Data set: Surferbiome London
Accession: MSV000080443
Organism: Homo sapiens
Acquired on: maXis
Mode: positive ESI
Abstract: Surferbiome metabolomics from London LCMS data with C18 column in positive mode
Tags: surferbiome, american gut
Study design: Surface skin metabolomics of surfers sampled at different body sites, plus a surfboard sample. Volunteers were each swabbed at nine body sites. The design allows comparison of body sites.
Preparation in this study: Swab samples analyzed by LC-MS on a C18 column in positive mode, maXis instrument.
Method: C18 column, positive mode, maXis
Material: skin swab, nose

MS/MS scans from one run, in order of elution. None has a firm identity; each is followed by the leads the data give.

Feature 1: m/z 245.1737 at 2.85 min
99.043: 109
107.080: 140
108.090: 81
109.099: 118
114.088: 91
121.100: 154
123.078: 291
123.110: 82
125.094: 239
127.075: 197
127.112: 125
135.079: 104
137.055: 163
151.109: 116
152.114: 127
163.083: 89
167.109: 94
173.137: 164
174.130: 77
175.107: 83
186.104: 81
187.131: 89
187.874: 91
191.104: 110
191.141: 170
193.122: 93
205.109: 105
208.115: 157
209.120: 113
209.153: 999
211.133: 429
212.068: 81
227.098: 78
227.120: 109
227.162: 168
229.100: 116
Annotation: Tentative composition C13H25O4+. This ion alone may not settle the call.

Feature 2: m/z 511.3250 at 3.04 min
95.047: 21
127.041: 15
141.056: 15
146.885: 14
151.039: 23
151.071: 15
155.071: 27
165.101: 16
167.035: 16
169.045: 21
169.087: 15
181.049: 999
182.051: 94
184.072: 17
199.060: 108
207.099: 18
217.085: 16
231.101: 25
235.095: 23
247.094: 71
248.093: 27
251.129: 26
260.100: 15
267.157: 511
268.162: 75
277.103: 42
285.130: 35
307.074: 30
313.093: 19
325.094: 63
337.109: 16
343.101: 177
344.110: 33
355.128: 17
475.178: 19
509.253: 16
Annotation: Composition C26H48NaO8+; not identified further. A better scan would help confirm this. Estimated probability 0.94.
Peak formulas, by exact mass: 181.049: C9H9O4+; 199.060: C9H11O5+

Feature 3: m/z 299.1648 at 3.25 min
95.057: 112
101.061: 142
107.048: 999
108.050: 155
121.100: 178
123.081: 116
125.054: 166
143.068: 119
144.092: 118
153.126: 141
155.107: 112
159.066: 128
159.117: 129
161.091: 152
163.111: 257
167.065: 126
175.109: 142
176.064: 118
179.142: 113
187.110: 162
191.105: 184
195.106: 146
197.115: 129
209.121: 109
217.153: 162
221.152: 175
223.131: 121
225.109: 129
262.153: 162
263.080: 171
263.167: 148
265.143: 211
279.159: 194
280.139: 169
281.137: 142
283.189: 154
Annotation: Composition C19H23O3+; not identified further. Much of the strong signal is not assigned to this ion.

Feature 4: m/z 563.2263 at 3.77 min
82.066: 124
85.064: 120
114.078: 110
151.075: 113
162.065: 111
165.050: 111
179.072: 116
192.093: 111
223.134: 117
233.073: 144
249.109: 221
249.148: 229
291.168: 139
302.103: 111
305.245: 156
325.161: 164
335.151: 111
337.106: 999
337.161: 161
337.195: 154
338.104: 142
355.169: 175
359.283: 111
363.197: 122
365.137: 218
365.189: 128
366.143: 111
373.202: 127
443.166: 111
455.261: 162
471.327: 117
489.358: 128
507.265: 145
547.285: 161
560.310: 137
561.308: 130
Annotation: Tentative composition C30H36NaO9+. Estimated probability 0.54.
Peak formulas, by exact mass: 85.064: C5H9O+; 151.075: C9H11O2+; 192.093: C15H12+•; 249.109: C12H18NaO4+; 249.148: C15H21O3+; 325.161: C15H26NaO6+; 337.106: C20H17O5+; 337.161: C16H26NaO6+; 337.195: C26H25+; 355.169: C25H23O2+; 365.137: C22H21O5+; 365.189: C27H25O+; 373.202: C22H29O5+

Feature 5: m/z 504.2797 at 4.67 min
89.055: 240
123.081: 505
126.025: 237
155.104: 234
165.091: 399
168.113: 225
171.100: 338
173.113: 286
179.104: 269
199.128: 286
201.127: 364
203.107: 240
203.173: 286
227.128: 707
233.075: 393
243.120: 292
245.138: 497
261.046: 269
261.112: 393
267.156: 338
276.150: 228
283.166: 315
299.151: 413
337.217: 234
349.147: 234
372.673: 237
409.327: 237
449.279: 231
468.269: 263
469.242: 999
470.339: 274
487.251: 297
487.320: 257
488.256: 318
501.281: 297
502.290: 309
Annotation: Losses from the precursor: NH3 to 487.251, H2O + NH3 to 469.242.

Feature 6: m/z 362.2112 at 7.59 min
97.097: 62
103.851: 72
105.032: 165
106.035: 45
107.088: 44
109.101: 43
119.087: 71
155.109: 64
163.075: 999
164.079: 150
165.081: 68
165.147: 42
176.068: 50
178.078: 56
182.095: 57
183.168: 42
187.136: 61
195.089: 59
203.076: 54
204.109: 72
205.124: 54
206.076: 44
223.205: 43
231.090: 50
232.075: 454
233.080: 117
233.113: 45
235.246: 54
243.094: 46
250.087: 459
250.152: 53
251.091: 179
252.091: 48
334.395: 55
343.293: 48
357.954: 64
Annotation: Likely Octocrylene, CCCCC(CC)COC(=O)C(C#N)=C(c1ccccc1)c1ccccc1 (C24H27NO2, [M+H]+). A better scan would help confirm this. Estimated probability 0.77.
Peak formulas, by exact mass: 105.032: C7H5O+; 109.101: C8H13+; 163.075: C10H11O2+; 182.095: C13H12N+; 232.075: C16H10NO+ (piece *C(=O)C(C#N)=C(c1ccccc1)c1ccccc1)
Candidates for C24H27NO2 [M+H]+, with the chance of each: Octocrylene, CCCCC(CC)COC(=O)C(C#N)=C(c1ccccc1)c1ccccc1, p=0.77; octan-2-yl 2-cyano-3,3-diphenylprop-2-enoate, CCCCCCC(C)OC(=O)C(C#N)=C(c1ccccc1)c1ccccc1, p=0.04; not listed, p=0.19

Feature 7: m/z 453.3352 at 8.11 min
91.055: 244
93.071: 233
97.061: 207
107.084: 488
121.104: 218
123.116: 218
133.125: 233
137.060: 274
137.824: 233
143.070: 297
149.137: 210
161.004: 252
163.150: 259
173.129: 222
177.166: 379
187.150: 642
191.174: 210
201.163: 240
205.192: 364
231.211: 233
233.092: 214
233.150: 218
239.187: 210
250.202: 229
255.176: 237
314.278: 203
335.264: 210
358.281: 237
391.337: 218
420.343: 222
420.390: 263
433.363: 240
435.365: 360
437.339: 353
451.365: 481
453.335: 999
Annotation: Tentative composition C28H46NaO3+. This ion alone may not settle the call.
